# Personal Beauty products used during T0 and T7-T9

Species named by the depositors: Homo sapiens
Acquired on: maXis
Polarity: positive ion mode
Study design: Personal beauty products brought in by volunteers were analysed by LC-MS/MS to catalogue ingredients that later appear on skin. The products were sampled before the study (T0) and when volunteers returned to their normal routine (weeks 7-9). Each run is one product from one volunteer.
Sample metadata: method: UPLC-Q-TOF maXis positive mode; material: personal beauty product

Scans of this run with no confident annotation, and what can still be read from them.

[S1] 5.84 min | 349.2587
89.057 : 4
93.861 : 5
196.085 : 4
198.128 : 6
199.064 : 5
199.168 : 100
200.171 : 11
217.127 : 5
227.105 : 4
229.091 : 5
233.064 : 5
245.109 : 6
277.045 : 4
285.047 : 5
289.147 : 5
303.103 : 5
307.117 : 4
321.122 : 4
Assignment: Ion formula probably C18H37O6+. Estimated probability 0.63.
Assigned peaks: m/z 199.168 C12H23O2+
Ranked candidates for C18H36O6 [M+H]+: 2-[2-[2-(2-hydroxyethoxy)ethoxy]ethoxy]ethyl decanoate, CCCCCCCCCC(=O)OCCOCCOCCOCCO, p=20% | 12-[2-[2-(2-hydroxyethoxy)ethoxy]ethoxy]dodecanoic acid, O=C(O)CCCCCCCCCCCOCCOCCOCCO, p=11% | something else, p=69%

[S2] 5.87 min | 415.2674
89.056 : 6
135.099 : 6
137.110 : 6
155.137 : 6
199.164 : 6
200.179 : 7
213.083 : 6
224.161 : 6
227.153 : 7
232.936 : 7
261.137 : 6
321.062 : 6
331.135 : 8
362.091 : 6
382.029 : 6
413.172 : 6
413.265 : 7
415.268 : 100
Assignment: Composition C20H40NaO7+; not identified further. This ion alone may not settle the call.

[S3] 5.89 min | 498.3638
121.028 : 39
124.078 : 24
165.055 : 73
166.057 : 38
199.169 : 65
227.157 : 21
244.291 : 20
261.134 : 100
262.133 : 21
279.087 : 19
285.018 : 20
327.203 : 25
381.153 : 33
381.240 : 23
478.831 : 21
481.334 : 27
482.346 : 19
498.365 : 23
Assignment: Composition C24H52NO9+; not identified further. A better scan would help confirm this. Much of the strong signal is not assigned to this ion.

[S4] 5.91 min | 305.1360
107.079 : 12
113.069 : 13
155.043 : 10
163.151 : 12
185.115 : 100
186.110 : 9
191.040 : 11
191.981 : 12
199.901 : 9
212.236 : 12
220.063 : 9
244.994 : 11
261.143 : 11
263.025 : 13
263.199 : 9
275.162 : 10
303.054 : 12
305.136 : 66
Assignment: Ion formula probably C17H21O5+. A better scan would help confirm this. Much of the strong signal is not assigned to this ion.

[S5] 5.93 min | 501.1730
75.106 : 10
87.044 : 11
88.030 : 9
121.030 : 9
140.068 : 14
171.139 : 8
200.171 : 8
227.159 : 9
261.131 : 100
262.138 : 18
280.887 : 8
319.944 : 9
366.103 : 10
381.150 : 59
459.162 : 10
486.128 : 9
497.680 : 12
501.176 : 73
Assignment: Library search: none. No confident formula. By mass alone: 171.139 C10H19O2+, 87.044 C4H7O2+.

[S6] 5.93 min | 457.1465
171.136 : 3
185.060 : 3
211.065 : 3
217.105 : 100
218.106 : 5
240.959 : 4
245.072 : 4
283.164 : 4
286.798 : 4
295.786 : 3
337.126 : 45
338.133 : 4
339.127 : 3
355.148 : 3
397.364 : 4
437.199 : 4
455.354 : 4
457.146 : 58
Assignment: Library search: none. Ranked ion formulas (unconfirmed): C19H25N2O11+, score 0.20.

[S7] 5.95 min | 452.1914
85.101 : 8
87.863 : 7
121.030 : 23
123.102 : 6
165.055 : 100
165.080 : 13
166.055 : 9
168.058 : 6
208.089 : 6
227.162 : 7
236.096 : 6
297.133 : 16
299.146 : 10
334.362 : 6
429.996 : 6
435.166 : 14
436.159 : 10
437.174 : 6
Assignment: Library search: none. No confident formula. Losses from the precursor: NH3 to 435.166. By mass alone: 85.101 C6H13+.

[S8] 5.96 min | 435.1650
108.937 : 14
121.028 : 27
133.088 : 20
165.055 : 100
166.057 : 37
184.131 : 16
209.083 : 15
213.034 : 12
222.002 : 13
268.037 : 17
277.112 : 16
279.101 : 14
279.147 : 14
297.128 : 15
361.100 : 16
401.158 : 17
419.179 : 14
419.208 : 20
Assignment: Ion formula probably C23H23N4O5+. Estimated probability 0.57.
Assigned peaks: m/z 121.028 C7H5O2+ | m/z 165.055 C9H9O3+ | m/z 209.083 C12H9N4+ | m/z 279.101 C18H15O3+
Ranked candidates for C23H22N4O5 [M+H]+: CCN(CCOC(=O)c1cccc(O)c1)c1ccc(N=Nc2ccc([N+](=O)[O-])cc2)cc1 (in silico), p=16% | something else, p=84%

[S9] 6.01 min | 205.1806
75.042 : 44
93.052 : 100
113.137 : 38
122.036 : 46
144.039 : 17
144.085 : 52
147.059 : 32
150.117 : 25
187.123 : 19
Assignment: Ion formula probably C11H25O3+. Much of the strong signal is not assigned to this ion.

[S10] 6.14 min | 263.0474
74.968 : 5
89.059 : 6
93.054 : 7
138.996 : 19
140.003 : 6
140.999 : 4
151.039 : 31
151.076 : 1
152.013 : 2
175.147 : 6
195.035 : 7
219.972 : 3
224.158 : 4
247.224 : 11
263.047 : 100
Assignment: Tentatively 4-chloro-2-hydroxy-4-methoxybenzophenone, COc1ccc(C(=O)c2ccc(Cl)cc2)c(O)c1 (C14H11ClO3, [M+H]+). Estimated probability 0.57.
Assigned peaks: m/z 138.996 C7H4ClO+ | m/z 151.039 C8H7O3+ | m/z 263.047 C14H12ClO3+ (precursor)

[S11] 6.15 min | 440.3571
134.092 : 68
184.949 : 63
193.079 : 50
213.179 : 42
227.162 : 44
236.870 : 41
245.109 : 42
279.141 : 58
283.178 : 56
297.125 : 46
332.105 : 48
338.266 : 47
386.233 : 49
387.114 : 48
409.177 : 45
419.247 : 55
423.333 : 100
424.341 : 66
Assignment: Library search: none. No confident formula.

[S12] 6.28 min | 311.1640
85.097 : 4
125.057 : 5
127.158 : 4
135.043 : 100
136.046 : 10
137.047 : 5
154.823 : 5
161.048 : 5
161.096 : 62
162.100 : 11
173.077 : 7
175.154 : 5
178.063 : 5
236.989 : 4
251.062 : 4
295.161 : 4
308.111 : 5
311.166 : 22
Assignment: [M+H]+ of C20H22O3; probably Avobenzone, COc1ccc(C(=O)CC(=O)c2ccc(C(C)(C)C)cc2)cc1 or a near isomer. Class: Linear 1,3-diarylpropanoids. Estimated probability 0.90.
Assigned peaks: m/z 135.043 C8H7O2+ | m/z 161.096 C11H13O+ | m/z 311.166 C20H23O3+ (precursor)
Ranked candidates for C20H22O3 [M+H]+: Avobenzone, COc1ccc(C(=O)CC(=O)c2ccc(C(C)(C)C)cc2)cc1, p=46% | something else, p=54%

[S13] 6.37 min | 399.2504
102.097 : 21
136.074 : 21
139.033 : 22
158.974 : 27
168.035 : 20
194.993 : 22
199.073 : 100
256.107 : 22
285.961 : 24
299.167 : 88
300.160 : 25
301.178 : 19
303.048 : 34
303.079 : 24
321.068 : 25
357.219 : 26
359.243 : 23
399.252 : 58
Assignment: Tentatively Tri(butoxyethyl)phosphate, CCCCOCCOP(=O)(OCCOCCCC)OCCOCCCC (C18H39O7P, [M+H]+). Much of the strong signal is not assigned to this ion.

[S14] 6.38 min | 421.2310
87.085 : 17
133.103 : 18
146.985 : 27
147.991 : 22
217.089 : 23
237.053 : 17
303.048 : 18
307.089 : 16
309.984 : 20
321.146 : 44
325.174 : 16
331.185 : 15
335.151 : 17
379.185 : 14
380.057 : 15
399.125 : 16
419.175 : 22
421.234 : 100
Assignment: Ion formula probably C18H39NaO7P+. A better scan would help confirm this.

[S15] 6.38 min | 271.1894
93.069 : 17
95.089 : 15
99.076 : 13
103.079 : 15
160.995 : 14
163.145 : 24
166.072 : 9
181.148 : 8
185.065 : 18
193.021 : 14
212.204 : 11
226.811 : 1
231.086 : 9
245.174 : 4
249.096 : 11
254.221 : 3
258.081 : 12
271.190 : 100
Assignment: Ion formula probably C15H27O4+. Much of the strong signal is not assigned to this ion.

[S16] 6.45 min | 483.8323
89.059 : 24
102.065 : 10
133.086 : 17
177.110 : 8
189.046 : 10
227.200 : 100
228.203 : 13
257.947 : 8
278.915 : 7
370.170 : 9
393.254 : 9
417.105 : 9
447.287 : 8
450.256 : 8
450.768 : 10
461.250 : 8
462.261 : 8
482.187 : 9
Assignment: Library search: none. No confident formula. By mass alone: 102.065 C3H8N3O+, 89.059 C4H9O2+. Possible markers: 89.059 (polyethylene glycol unit).

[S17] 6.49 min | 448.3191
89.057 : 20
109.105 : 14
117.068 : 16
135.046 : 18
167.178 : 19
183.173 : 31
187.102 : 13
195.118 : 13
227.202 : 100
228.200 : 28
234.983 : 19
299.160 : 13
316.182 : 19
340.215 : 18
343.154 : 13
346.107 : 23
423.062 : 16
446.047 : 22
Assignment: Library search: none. No confident formula. By mass alone: 167.178 C12H23+.

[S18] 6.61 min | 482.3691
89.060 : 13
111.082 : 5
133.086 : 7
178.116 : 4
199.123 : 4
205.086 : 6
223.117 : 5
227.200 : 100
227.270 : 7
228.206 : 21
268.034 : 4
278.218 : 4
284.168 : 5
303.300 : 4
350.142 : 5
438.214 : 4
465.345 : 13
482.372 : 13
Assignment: [M+NH4]+ of C24H48O8; probably CCCCCCCCCCCC(=O)OCCOCCOCCOCCOCCOCCO or a near isomer. Estimated probability 0.72.
Assigned peaks: m/z 89.060 C4H9O2+ | m/z 133.086 C6H13O3+ | m/z 205.086 C12H13O3+ | m/z 223.117 C9H19O6+ | m/z 227.200 C14H27O2+ | m/z 284.168 C11H26NO7+ | m/z 465.345 C24H49O8+ (NH3 lost) | m/z 482.372 C24H52NO8+ (precursor)
Ranked candidates for C24H48O8 [M+NH4]+: CCCCCCCCCCCC(=O)OCCOCCOCCOCCOCCOCCO, p=72% | something else, p=28%

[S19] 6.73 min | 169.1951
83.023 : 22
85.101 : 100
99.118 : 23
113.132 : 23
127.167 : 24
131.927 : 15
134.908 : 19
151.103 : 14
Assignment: Ion formula probably C12H25+. Estimated probability 0.86.
Assigned peaks: m/z 85.101 C6H13+ (C6H12 lost) | m/z 113.132 C8H17+ (C4H8 lost)

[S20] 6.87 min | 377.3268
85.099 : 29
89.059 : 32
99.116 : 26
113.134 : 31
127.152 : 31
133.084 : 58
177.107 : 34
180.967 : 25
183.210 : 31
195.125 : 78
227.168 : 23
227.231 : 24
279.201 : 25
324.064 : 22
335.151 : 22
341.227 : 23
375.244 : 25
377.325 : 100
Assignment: C21H45O5+; most likely C21H44O5 as [M+H]+. No structure assigned. Much of the strong signal is not assigned to this ion.

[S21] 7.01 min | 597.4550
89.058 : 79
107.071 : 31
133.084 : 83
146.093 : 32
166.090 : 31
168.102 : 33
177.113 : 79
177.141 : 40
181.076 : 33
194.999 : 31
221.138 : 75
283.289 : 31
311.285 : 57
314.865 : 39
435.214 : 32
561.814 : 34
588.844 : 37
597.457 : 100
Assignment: Ion formula probably C31H65O10+. This spectrum alone may not be enough to confirm it. Much of the strong signal is not assigned to this ion.

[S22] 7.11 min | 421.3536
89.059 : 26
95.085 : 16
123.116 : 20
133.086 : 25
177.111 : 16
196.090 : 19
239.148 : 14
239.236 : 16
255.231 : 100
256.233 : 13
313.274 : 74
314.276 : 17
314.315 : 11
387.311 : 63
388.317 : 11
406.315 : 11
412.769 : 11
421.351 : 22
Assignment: Ion formula probably C23H49O6+. A better scan would help confirm this.

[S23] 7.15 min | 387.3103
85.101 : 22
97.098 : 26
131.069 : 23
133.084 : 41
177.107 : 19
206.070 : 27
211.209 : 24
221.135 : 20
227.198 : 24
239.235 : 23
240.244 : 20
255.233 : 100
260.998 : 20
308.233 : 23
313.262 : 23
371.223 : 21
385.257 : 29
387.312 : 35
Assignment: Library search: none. Ranked ion formulas (unconfirmed): C22H43O5+, score 0.14. By mass alone: 85.101 C6H13+.

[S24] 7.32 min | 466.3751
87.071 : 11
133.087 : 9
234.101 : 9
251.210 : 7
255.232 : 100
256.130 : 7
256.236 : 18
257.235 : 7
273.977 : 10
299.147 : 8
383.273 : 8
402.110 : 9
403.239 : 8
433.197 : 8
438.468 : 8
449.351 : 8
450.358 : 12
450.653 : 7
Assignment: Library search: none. No confident formula.

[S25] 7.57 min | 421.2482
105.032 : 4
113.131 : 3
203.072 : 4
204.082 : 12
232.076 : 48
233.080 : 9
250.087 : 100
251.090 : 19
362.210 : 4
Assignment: Ion formula probably C26H33N2O3+. A better scan would help confirm this. Estimated probability 0.82.
Assigned peaks: m/z 204.082 C15H10N+ | m/z 232.076 C16H10NO+ | m/z 250.087 C16H12NO2+
